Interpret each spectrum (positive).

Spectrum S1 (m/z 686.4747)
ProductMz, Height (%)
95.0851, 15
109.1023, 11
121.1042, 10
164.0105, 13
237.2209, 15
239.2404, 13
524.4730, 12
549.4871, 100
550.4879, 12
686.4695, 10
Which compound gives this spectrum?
Tentative composition C37H69NO8P+. Observed at 524 s.
Peaks:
95.0851: C7H11+
164.0105: C4H7NO4P+
237.2209: C16H29O+
549.4871: C35H65O4+
686.4695: C37H69NO8P+ (precursor)

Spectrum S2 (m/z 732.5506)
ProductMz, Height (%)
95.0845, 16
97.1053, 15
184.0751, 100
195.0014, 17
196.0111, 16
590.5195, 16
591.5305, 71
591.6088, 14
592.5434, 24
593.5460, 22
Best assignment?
Tentative composition C40H79NO8P+. Observed at 532 s.
Peaks:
95.0845: C7H11+
184.0751: C12H10NO+
591.5305: C38H71O4+
592.5434: C34H75NO4P+
593.5460: C38H73O4+

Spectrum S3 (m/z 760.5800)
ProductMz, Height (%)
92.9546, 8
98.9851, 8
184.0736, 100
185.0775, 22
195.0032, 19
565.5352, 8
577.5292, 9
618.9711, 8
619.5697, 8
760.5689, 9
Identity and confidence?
Likely formula C42H82NO8P ([M+H]+, ion C42H83NO8P+). Observed at 548 s.
Peaks:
98.9851: H4O4P+
195.0032: C5H8O6P+
565.5352: C40H69O+

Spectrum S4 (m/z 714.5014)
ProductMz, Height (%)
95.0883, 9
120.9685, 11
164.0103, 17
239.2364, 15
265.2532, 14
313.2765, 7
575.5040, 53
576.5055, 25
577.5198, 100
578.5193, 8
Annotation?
Likely formula C37H74NO8P ([M+Na]+, ion C37H74NNaO8P+). A better scan would help confirm this. Observed at 563 s.
Peaks:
120.9685: C2H2O4P+
239.2364: C16H31O+
265.2532: C18H33O+

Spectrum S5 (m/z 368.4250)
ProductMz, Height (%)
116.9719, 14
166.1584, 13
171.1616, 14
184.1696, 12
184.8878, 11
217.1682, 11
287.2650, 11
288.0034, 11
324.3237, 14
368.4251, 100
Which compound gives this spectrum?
Tentative composition C25H54N+. A better scan would help confirm this. Observed at 573 s.

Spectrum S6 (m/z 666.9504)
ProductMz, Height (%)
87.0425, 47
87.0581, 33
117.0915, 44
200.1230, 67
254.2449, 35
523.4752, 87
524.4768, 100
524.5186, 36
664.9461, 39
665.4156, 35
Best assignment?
Small ions: 117.0915 C6H13O2+, 87.0425 C4H7O2+. Observed at 578 s.

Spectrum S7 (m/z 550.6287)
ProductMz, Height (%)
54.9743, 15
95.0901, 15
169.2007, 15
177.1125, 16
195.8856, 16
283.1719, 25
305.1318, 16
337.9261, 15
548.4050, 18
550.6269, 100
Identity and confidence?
Tentative composition C38H80N+. Some main peaks are unassigned, so the spectrum may be mixed. Observed at 604 s.

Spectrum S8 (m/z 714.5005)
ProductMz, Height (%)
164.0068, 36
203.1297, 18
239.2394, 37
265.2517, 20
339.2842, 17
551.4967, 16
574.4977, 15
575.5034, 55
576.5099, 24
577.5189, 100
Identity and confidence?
A weak lead: PE 32:0, C37H74NO8P, [M+Na]+. Another ion of the same compound would help confirm this. Observed at 607 s.
Peaks:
164.0068: C2H8NNaO4P+
265.2517: C18H33O+
339.2842: C19H40NaO3+
576.5099: C33H71NO4P+

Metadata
Instrument: maXis
Sample: run type: blank
Study: CF Strains Todd Hewitt Agar
MassIVE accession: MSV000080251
